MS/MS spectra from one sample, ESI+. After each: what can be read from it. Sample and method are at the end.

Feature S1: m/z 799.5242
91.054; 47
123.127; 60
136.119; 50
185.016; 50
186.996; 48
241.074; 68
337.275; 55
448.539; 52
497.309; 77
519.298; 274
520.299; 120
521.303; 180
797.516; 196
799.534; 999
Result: Low-mass fragments fit 91.054 C7H7+. Commonly read as 91.054 (benzyl or tropylium), though other structures fit. RT 15.6 min.

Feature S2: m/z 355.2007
45.032; 62 C2H5O+
57.069; 86 C4H9+
75.000; 54
81.069; 43 C6H9+
84.079; 46
86.097; 999 C5H12N+
87.099; 56
90.975; 141
91.055; 659 C7H7+
97.102; 53 C7H13+
133.100; 49
161.111; 74
229.117; 46
263.150; 88
Result: Composition C21H27N2O3+; not identified further. A better scan would help confirm this. Estimated probability 0.92. RT 15.8 min.

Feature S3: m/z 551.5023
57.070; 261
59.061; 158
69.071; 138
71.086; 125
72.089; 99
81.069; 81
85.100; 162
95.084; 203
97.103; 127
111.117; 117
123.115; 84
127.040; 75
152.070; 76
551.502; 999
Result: Composition C35H67O4+; not identified further. RT 16.0 min.

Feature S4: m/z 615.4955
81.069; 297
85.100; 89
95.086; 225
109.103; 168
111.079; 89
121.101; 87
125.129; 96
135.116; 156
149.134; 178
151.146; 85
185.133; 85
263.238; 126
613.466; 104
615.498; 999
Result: Ion formula probably C39H67O5+. RT 15.7 min.

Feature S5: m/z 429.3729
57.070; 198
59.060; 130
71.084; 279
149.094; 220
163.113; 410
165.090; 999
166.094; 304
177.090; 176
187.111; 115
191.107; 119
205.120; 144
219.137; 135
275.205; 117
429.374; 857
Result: Composition C29H49O2+; not identified further. A better scan would help confirm this. RT 16.0 min.

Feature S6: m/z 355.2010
58.068; 59
61.010; 49
72.080; 53 C4H10N+
84.081; 148 C5H10N+
86.096; 999 C5H12N+
91.054; 669 C7H7+
92.057; 62
110.105; 56
115.041; 53
153.126; 70 C10H17O+
166.060; 51
247.144; 55 C14H19N2O2+
263.137; 167
355.201; 167 C21H27N2O3+ precursor
Result: Composition C21H27N2O3+; not identified further. A better scan would help confirm this. Estimated probability 0.95. RT 15.6 min.

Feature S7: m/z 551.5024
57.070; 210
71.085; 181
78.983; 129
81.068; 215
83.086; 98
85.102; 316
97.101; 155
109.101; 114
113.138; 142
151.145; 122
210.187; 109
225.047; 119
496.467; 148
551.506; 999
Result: Low-mass fragments fit 109.101 C8H13+, 97.101 C7H13+, 85.102 C6H13+, 57.070 C4H9+. RT 16.0 min.

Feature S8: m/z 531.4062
57.071; 170 C4H9+
71.086; 151 C5H11+
73.028; 189 C3H5O2+
85.102; 136 C6H13+
97.100; 59 C7H13+
105.000; 999 C3H5O2S+
106.001; 50
113.134; 57
123.011; 207 C3H7O3S+
169.193; 45
273.189; 92 C15H29O2S+
291.196; 92
345.210; 125 C18H33O4S+
531.407; 164 C30H59O5S+ precursor
Result: [M+H]+ of C30H58O5S; probably CCCCCCCCCCCCOC(=O)CCSCCC(=O)OCCCCCCC(O)CCCCC or a near isomer. Likely class: Carboxylic acids and derivatives. Estimated probability 0.83. RT 15.6 min.
Ranked candidates for C30H58O5S [M+H]+: Didodecyl 3,3'-sulphinylbispropionate, CCCCCCCCCCCCOC(=O)CC[S+]([O-])CCC(=O)OCCCCCCCCCCCC: 30%; CCCCCCCCCCCCOC(=O)CCSCCC(=O)OCCCCCCC(O)CCCCC: 5%; CCCCCCCCCCCCOC(=O)CCSCC(O)C(=O)OCCCCCCCCCCCC: 4%; CC(C)CCCCCCCCCOC(=O)CC[S+]([O-])CCC(=O)OCCCCCCCCCC(C)C (in silico): 3%; CCCCCCCCCCCCOC(=O)CCSCCC(=O)OCCCCCCCCCCCCO (in silico): 3%; other: 55%

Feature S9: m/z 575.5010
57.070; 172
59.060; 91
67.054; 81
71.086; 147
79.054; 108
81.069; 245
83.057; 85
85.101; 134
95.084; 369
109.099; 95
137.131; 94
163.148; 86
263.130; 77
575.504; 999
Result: Ion formula probably C37H67O4+. RT 15.7 min.

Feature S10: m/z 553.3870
45.036; 88
80.948; 37
155.965; 66
263.203; 112 C14H31O2S+
313.180; 269 C15H30NaO3S+
314.187; 55
315.191; 52
355.006; 46
508.967; 77
511.328; 34
553.391; 999 C30H58NaO5S+ precursor
Result: Tentatively CCCCCCCCCCCCOC(=O)CCSCCC(=O)OCCCCCCC(O)CCCCC or a related isomer (C30H58O5S, [M+Na]+). Another ion of the same compound would help confirm this. Estimated probability 0.66. RT 15.7 min.

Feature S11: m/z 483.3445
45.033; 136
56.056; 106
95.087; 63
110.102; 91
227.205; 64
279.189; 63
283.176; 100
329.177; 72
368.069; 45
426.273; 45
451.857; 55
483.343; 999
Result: Composition C29H48NaO4+; not identified further. Another ion of the same compound would help confirm this. RT 15.9 min.

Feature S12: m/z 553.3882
45.034; 48 C2H5O+
95.085; 123 C7H11+
109.101; 72 C8H13+
117.091; 70 C6H13O2+
225.132; 63
255.225; 48
290.955; 48
313.181; 238 C15H30NaO3S+
314.181; 137
315.182; 42
369.195; 70
436.418; 58
485.381; 42
553.390; 999 C30H58NaO5S+ precursor
Result: [M+Na]+ of C30H58O5S; probably CCCCCCCCCCCCOC(=O)CCSCCC(=O)OCCCCCCC(O)CCCCC or a near isomer. Another ion of the same compound would help confirm this. Estimated probability 0.76. RT 15.7 min.

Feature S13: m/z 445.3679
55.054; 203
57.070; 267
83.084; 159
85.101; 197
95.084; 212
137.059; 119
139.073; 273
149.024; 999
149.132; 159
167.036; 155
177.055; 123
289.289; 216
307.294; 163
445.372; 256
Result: Low-mass fragments fit 85.101 C6H13+, 57.070 C4H9+, 55.054 C4H7+. RT 16.0 min.

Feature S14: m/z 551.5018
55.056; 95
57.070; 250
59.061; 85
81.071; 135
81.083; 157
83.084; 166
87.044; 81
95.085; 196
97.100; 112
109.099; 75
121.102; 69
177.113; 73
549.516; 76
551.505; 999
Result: Composition C35H67O4+; not identified further. RT 16.0 min.

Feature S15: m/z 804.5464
86.097; 243 C5H12N+
95.085; 76 C7H11+
99.079; 66 C6H11O+
121.100; 72
133.101; 65 C10H13+
146.981; 999 C2H5NaO4P+
149.019; 74
245.226; 70 C18H29+
599.505; 187 C42H65NO+•
600.508; 112
621.488; 317 C41H65O4+
622.501; 98
745.478; 66 C41H71NaO8P+ (loss of C3H9N)
804.550; 250 C44H80NNaO8P+ precursor
Result: Likely the lipid PC 36:4 (C44H80NO8P, [M+Na]+). A better scan would help confirm this. Estimated probability 0.86. RT 15.8 min.

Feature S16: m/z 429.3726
57.071; 239 C4H9+
71.086; 270 C5H11+
85.102; 146 C6H13+
123.077; 125
149.096; 166 C10H13O+
165.091; 999 C10H13O2+
166.094; 119
177.089; 161
191.104; 137
205.108; 94
205.122; 115 C13H17O2+
219.142; 85
303.232; 82 C20H31O2+
429.372; 796 C29H49O2+ precursor
Result: Ion formula probably C29H49O2+. Estimated probability 0.89. RT 16.0 min.

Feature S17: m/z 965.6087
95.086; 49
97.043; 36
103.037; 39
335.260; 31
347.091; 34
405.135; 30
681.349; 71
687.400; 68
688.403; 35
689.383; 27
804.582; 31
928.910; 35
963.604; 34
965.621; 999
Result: Ion formula probably C53H90O13P+. RT 16.0 min.

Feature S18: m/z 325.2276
67.053; 65
73.030; 98
86.096; 675 C5H12N+
86.114; 113
91.054; 999 C7H7+
92.055; 75
98.879; 69
98.983; 269
107.084; 103
123.080; 87 C8H11O+
141.091; 82
157.039; 82 C9H5N2O+
164.109; 91
325.228; 206 C21H29N2O+ precursor
Result: Composition C21H29N2O+; not identified further. A better scan would help confirm this. Estimated probability 0.97. RT 16.0 min.

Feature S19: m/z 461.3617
57.070; 751 C4H9+
59.060; 61
71.085; 369 C5H11+
72.091; 80
83.090; 75
85.101; 999 C6H13+
99.117; 653 C7H15+
123.108; 65
137.105; 67
141.165; 193
149.024; 950
151.028; 63
167.036; 105
188.095; 61
Result: Composition C29H49O4+; not identified further. A better scan would help confirm this. Estimated probability 0.90. RT 15.9 min.

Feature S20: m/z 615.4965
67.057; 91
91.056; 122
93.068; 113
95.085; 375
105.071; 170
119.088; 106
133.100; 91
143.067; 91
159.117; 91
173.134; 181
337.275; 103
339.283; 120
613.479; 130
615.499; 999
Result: Ion formula probably C39H67O5+. RT 15.7 min.

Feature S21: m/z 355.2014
59.060; 86 C2H7N2+
72.078; 81
84.082; 193
86.096; 999 C5H12N+
87.100; 72
91.054; 843 C7H7+
92.059; 105
142.119; 72
160.078; 74
201.113; 72
247.156; 72
255.137; 72 C17H19O2+
263.139; 153 C14H19N2O3+ (loss of C7H8)
355.200; 312 C21H27N2O3+ precursor
Result: Composition C21H27N2O3+; not identified further. A better scan would help confirm this. Estimated probability 0.92. RT 15.6 min.

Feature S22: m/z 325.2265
84.080; 111 C5H10N+
86.097; 854 C5H12N+
91.053; 999 C7H7+
91.077; 119
98.984; 784
121.063; 93
133.077; 93
167.087; 78
209.127; 83
233.162; 342
235.168; 129
238.118; 114
263.241; 91
325.226; 285 C21H29N2O+ precursor
Result: Composition C21H29N2O+; not identified further. A better scan would help confirm this. Estimated probability 0.98. RT 15.7 min.

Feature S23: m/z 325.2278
81.069; 114 C6H9+
84.082; 153
86.097; 999 C5H12N+
88.111; 135
91.053; 467
91.068; 101
97.065; 86 C6H9O+
98.983; 576
174.990; 117
175.108; 132
179.058; 80
191.898; 96
233.164; 604 C14H21N2O+ (loss of C7H8)
325.230; 293 C21H29N2O+ precursor
Result: Ion formula probably C21H29N2O+. A better scan would help confirm this. Estimated probability 0.87. RT 15.7 min.

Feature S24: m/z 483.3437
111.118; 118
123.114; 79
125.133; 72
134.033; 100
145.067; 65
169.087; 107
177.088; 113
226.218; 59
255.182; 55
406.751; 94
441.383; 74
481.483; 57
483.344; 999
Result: Composition C29H48NaO4+; not identified further. Another ion of the same compound would help confirm this. RT 15.9 min.

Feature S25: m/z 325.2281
84.081; 126 C5H10N+
86.095; 326 C5H12N+
87.099; 70
91.055; 999 C7H7+
98.985; 332
123.099; 90
127.035; 84
127.075; 56
134.097; 92 C9H12N+
144.083; 62
155.147; 68
186.221; 82
233.165; 332 C14H21N2O+ (loss of C7H8)
325.226; 216 C21H29N2O+ precursor
Result: Ion formula probably C21H29N2O+. A better scan would help confirm this. Estimated probability 0.66. RT 15.7 min.

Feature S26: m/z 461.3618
57.070; 203 C4H9+
58.074; 68
71.061; 93
71.085; 524 C5H11+
85.063; 86
85.102; 792 C6H13+
99.118; 309 C7H15+
113.140; 70
141.163; 91 C10H21+
142.168; 83
149.022; 999 C8H5O3+
150.027; 78
155.178; 61
167.034; 87 C8H7O4+
Result: Composition C29H49O4+; not identified further. A better scan would help confirm this. Estimated probability 0.90. RT 15.9 min.

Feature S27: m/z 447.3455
57.070; 199 C4H9+
59.062; 147
71.088; 103
72.087; 102
85.101; 326 C6H13+
139.075; 191 C8H11O2+
141.164; 306 C10H21+
149.023; 999 C8H5O3+
165.089; 99
167.034; 179 C8H7O4+
177.054; 86 C10H9O3+
193.091; 83
195.066; 140
307.301; 94
Result: Tentatively CC(C)C(C)OC(=O)CC(C)C1CCC2C3C(O)CC4CC(=O)CCC4(C)C3CCC12C or a related isomer (C28H46O4, [M+H]+). Estimated probability 0.56. RT 16.0 min.

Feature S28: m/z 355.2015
58.072; 74
59.061; 125 C2H7N2+
81.069; 88
86.095; 999 C5H12N+
87.100; 144
91.054; 525 C7H7+
91.067; 79
92.085; 87
96.995; 62
198.090; 65 C13H12NO+
247.149; 87
263.140; 96
266.271; 66
355.202; 199 C21H27N2O3+ precursor
Result: Composition C21H27N2O3+; not identified further. A better scan would help confirm this. Estimated probability 0.92. RT 15.8 min.

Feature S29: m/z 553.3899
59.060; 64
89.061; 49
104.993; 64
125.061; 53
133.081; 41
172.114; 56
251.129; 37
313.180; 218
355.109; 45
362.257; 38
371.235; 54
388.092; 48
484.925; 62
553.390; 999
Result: Ion formula probably C30H58NaO5S+. Another ion of the same compound would help confirm this. RT 15.6 min.

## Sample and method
Sample origin: Nepenthes x ventrata
MS platform: Bruker Daltonics maXis series
Treatment: fed Drosophila melanogaster
Material: leaf blade
Time: 72 h
Method: diluted 1:10 injection, positive mode
Extract: non-polar (MTBE)
Data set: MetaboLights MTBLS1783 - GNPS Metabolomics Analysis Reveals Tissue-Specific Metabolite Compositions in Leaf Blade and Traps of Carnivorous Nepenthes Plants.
